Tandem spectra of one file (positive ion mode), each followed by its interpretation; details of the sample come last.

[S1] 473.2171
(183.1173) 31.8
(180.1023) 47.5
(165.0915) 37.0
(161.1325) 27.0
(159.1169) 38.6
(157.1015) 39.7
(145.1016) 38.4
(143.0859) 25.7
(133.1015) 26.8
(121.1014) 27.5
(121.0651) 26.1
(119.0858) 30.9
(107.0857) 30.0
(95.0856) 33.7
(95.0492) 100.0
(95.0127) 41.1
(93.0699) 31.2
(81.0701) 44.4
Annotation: Ion formula probably C26H33O8+. Estimated probability 0.53. Retention time: 248 s.
Annotated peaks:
- m/z 81.0701 C6H9+
- m/z 93.0699 C7H9+
- m/z 95.0127 C5H3O2+
- m/z 95.0492 C6H7O+
- m/z 95.0856 C7H11+
- m/z 107.0857 C8H11+
- m/z 119.0858 C9H11+
- m/z 121.0651 C8H9O+
- m/z 121.1014 C9H13+
- m/z 133.1015 C10H13+
- m/z 143.0859 C11H11+
- m/z 145.1016 C11H13+
- m/z 157.1015 C12H13+
- m/z 159.1169 C12H15+
- m/z 161.1325 C12H17+
- m/z 165.0915 C10H13O2+
- m/z 183.1173 C14H15+

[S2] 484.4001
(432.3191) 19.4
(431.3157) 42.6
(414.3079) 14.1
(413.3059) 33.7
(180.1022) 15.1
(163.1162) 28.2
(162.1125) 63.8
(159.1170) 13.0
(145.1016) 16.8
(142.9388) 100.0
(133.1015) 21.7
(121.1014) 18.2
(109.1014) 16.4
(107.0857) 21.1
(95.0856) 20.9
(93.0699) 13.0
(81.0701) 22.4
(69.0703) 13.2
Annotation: Ion formula probably C28H54NO5+. The call may need more than this one scan. Estimated probability 0.53. Retention time: 249 s.
Annotated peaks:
- m/z 69.0703 C5H9+
- m/z 81.0701 C6H9+
- m/z 93.0699 C7H9+
- m/z 95.0856 C7H11+
- m/z 107.0857 C8H11+
- m/z 109.1014 C8H13+
- m/z 121.1014 C9H13+
- m/z 133.1015 C10H13+
- m/z 145.1016 C11H13+
- m/z 159.1170 C12H15+
- m/z 162.1125 C7H16NO3+
- m/z 180.1022 C10H14NO2+

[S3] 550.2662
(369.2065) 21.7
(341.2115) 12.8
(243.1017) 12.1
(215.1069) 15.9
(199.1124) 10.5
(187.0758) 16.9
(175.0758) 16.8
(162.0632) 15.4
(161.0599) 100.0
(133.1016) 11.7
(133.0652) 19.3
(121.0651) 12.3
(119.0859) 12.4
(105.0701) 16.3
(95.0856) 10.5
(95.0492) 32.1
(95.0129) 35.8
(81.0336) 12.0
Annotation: C28H40NO10+; most likely C28H36O10 as [M+NH4]+. No structure assigned. Estimated probability 0.78. Retention time: 254 s.
Possible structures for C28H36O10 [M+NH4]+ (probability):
- Nomilinic acid, CC(=O)OC(CC(=O)O)C1(C)C(C(C)(C)O)CC(=O)C2(C)C1CCC1(C)C(c3ccoc3)OC(=O)C3OC312 0.24
- CC(=O)OC1CC2C(C)(C)OC(=O)CC(O)C2(C)C2C(O)CC3(C)C(c4ccoc4)OC(=O)C4OC43C12C 0.03
- not listed 0.73
Annotated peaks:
- m/z 81.0336 C5H5O+
- m/z 95.0129 C5H3O2+
- m/z 95.0492 C6H7O+
- m/z 95.0856 C7H11+
- m/z 105.0701 C8H9+
- m/z 119.0859 C9H11+
- m/z 121.0651 C8H9O+
- m/z 133.0652 C9H9O+
- m/z 133.1016 C10H13+
- m/z 161.0599 C10H9O2+
- m/z 175.0758 C11H11O2+
- m/z 187.0758 C12H11O2+
- m/z 199.1124 C14H15O+
- m/z 215.1069 C14H15O2+
- m/z 243.1017 C15H15O3+
- m/z 341.2115 C22H29O3+
- m/z 369.2065 C23H29O4+

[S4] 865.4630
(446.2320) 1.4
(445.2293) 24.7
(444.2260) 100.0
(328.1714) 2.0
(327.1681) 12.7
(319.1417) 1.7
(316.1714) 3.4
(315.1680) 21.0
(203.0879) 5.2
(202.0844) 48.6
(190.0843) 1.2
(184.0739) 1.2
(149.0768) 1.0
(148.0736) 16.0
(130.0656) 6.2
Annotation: Ion formula probably C50H62N6NaO6+. Estimated probability 0.79. Retention time: 255 s.
Annotated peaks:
- m/z 130.0656 C9H8N+
- m/z 148.0736 C7H11NNaO+
- m/z 202.0844 C10H13NNaO2+

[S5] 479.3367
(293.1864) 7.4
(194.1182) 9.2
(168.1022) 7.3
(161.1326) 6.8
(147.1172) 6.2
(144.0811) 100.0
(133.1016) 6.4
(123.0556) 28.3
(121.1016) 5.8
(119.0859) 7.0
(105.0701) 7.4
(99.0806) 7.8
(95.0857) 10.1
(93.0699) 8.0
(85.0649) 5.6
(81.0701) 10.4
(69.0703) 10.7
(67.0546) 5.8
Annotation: Fragments with one fitting formula: 161.1326 C12H17+, 147.1172 C11H15+, 144.0811 C10H10N+, 133.1016 C10H13+, 123.0556 C6H7N2O+, 121.1016 C9H13+, 119.0859 C9H11+, 105.0701 C8H9+, 99.0806 C6H11O+, 95.0857 C7H11+, 93.0699 C7H9+, 85.0649 C5H9O+, 81.0701 C6H9+, 69.0703 C5H9+, 67.0546 C5H7+. Retention time: 257 s.

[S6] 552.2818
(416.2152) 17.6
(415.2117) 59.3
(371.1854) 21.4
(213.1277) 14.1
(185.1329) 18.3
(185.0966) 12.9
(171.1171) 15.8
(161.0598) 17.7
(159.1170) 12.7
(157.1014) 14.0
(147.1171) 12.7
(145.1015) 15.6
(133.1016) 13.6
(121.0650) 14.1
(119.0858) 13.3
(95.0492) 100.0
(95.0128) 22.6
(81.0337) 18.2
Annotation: Ion formula probably C28H42NO10+. Estimated probability 0.57. Retention time: 263 s.
Annotated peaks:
- m/z 81.0337 C5H5O+
- m/z 95.0128 C5H3O2+
- m/z 95.0492 C6H7O+
- m/z 119.0858 C9H11+
- m/z 121.0650 C8H9O+
- m/z 133.1016 C10H13+
- m/z 145.1015 C11H13+
- m/z 147.1171 C11H15+
- m/z 157.1014 C12H13+
- m/z 159.1170 C12H15+
- m/z 161.0598 C10H9O2+
- m/z 171.1171 C13H15+
- m/z 185.0966 C13H13O+
- m/z 185.1329 C14H17+
- m/z 213.1277 C15H17O+
- m/z 371.1854 C22H27O5+
- m/z 415.2117 C24H31O6+

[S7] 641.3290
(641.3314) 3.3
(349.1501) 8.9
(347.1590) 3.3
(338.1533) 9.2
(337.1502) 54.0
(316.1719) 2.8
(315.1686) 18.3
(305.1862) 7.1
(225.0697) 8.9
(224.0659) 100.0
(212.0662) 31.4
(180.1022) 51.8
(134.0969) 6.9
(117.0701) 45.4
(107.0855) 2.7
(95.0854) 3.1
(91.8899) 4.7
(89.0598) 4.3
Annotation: Fragments with one fitting formula: 134.0969 C9H12N+, 117.0701 C9H9+. Retention time: 268 s.

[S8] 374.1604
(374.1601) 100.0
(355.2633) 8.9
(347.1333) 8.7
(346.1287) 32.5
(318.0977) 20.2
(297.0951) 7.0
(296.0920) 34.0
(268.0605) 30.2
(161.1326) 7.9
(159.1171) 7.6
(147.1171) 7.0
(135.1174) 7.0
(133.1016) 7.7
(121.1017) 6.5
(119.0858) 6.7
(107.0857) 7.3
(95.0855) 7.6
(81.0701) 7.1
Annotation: Losses from the precursor: C2H4 to 346.1287, C4H8 to 318.0977. Fragments with one fitting formula: 161.1326 C12H17+, 159.1171 C12H15+, 147.1171 C11H15+, 135.1174 C10H15+, 133.1016 C10H13+, 121.1017 C9H13+, 119.0858 C9H11+, 107.0857 C8H11+, 95.0855 C7H11+, 81.0701 C6H9+. Formula candidates: C20H24NO6+ (score 0.44, explains 74%). Retention time: 271 s.

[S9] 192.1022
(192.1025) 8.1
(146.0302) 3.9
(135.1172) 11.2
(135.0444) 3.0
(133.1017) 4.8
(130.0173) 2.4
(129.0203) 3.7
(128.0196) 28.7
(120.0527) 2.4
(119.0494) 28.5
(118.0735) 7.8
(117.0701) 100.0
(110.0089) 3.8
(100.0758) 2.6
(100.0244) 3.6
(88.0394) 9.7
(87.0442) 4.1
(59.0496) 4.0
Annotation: Ion formula probably C11H14NO2+. Estimated probability 0.76. Retention time: 275 s.
Annotated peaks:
- m/z 87.0442 C4H7O2+
- m/z 88.0394 C3H6NO2+
- m/z 117.0701 C9H9+ (loss of C2H5NO2)
- m/z 119.0494 C8H7O+ (loss of C3H7NO)
- m/z 133.1017 C10H13+ (loss of CHNO2)
- m/z 192.1025 precursor

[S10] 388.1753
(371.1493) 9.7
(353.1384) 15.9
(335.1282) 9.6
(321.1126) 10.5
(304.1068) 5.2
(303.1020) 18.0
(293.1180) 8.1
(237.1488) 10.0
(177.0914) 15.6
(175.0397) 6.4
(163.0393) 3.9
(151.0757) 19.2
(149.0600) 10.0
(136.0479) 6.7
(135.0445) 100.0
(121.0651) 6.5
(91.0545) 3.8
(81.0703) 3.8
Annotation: [M+NH4]+ of C21H22O6; best candidate, uncertain: Kusunokinin, COc1ccc(CC2COC(=O)C2Cc2ccc3c(c2)OCO3)cc1OC. Likely class: Furanoid lignans. Estimated probability 0.51. Retention time: 277 s.
Possible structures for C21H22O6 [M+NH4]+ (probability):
- Kusunokinin, COc1ccc(CC2COC(=O)C2Cc2ccc3c(c2)OCO3)cc1OC 0.51
- not listed 0.49
Annotated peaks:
- m/z 121.0651 C8H9O+
- m/z 135.0445 C8H7O2+
- m/z 149.0600 C9H9O2+
- m/z 151.0757 C9H11O2+
- m/z 175.0397 C10H7O3+
- m/z 177.0914 C11H13O2+
- m/z 237.1488 C14H21O3+
- m/z 293.1180 C19H17O3+ (loss of C2H9NO3)
- m/z 303.1020 C20H15O3+ (loss of CH11NO3)
- m/z 321.1126 C20H17O4+ (loss of CH9NO2)
- m/z 335.1282 C21H19O4+ (loss of 2 H2O + NH3)
- m/z 353.1384 C21H21O5+ (loss of H2O + NH3)
- m/z 371.1493 C21H23O6+ (loss of NH3)

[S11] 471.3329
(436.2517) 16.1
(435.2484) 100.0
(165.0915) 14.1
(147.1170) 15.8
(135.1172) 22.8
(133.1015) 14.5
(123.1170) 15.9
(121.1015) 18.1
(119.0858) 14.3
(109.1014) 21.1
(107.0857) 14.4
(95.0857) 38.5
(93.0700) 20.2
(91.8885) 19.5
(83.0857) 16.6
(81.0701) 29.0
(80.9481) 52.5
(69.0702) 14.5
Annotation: Fragments with one fitting formula: 165.0915 C10H13O2+, 147.1170 C11H15+, 135.1172 C10H15+, 133.1015 C10H13+, 123.1170 C9H15+, 121.1015 C9H13+, 119.0858 C9H11+, 109.1014 C8H13+, 107.0857 C8H11+, 95.0857 C7H11+, 93.0700 C7H9+, 83.0857 C6H11+, 81.0701 C6H9+, 69.0702 C5H9+. Retention time: 279 s.

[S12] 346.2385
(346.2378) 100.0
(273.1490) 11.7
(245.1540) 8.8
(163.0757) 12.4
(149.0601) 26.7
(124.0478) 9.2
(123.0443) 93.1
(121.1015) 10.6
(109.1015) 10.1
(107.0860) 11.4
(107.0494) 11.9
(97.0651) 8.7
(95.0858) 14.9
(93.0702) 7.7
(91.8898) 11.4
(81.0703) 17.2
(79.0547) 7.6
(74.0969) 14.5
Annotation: Ion formula probably C21H32NO3+. Estimated probability 0.85. Retention time: 290 s.
Annotated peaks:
- m/z 74.0969 C4H12N+
- m/z 79.0547 C6H7+
- m/z 81.0703 C6H9+
- m/z 93.0702 C7H9+
- m/z 95.0858 C7H11+
- m/z 97.0651 C6H9O+
- m/z 107.0494 C7H7O+
- m/z 107.0860 C8H11+
- m/z 109.1015 C8H13+
- m/z 121.1015 C9H13+
- m/z 123.0443 C7H7O2+
- m/z 149.0601 C9H9O2+
- m/z 163.0757 C10H11O2+
- m/z 245.1540 C16H21O2+
- m/z 273.1490 C17H21O3+ (loss of C4H11N)
- m/z 346.2378 precursor

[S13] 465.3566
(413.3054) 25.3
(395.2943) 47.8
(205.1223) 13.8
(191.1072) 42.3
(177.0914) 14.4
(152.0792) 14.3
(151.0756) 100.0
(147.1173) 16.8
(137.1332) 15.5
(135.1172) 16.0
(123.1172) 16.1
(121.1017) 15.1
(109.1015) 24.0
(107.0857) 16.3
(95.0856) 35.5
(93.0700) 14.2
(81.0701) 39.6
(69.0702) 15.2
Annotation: Fragments with one fitting formula: 147.1173 C11H15+, 137.1332 C10H17+, 135.1172 C10H15+, 123.1172 C9H15+, 121.1017 C9H13+, 109.1015 C8H13+, 107.0857 C8H11+, 95.0856 C7H11+, 93.0700 C7H9+, 81.0701 C6H9+, 69.0702 C5H9+. Formula candidates: C28H49O5+ (score 0.49, explains 92%). Retention time: 295 s.

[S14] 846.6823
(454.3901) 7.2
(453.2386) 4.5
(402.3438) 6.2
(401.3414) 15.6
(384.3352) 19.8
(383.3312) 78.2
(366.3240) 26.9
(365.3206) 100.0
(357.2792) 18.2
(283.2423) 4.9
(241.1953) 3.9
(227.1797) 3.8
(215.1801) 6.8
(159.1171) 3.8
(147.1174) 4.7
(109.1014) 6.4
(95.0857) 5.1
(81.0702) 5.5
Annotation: Fragments with one fitting formula: 109.1014 C8H13+, 95.0857 C7H11+, 81.0702 C6H9+. Retention time: 299 s.

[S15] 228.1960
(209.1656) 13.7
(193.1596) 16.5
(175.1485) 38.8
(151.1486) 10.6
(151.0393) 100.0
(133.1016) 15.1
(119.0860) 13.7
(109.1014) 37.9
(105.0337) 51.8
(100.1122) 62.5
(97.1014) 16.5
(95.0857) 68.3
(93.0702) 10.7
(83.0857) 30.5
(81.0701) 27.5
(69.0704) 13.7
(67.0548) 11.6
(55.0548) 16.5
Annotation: Ion formula C13H26NO2+; adduct and structure open. Estimated probability 0.98. Retention time: 304 s.
Annotated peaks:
- m/z 55.0548 C4H7+
- m/z 67.0548 C5H7+
- m/z 69.0704 C5H9+
- m/z 81.0701 C6H9+
- m/z 83.0857 C6H11+
- m/z 93.0702 C7H9+
- m/z 95.0857 C7H11+
- m/z 97.1014 C7H13+
- m/z 100.1122 C6H14N+
- m/z 109.1014 C8H13+
- m/z 119.0860 C9H11+
- m/z 133.1016 C10H13+ (loss of C3H13NO2)
- m/z 151.1486 C11H19+ (loss of C2H7NO2)
- m/z 175.1485 C13H19+ (loss of 2 H2O + NH3)
- m/z 193.1596 C13H21O+ (loss of H2O + NH3)

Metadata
Source: Homo sapiens
Mass spectrometer: Q Exactive
Preparation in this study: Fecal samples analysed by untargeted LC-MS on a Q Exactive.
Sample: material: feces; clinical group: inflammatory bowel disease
Project: IBD Stool Samples Metabolomics
Accession: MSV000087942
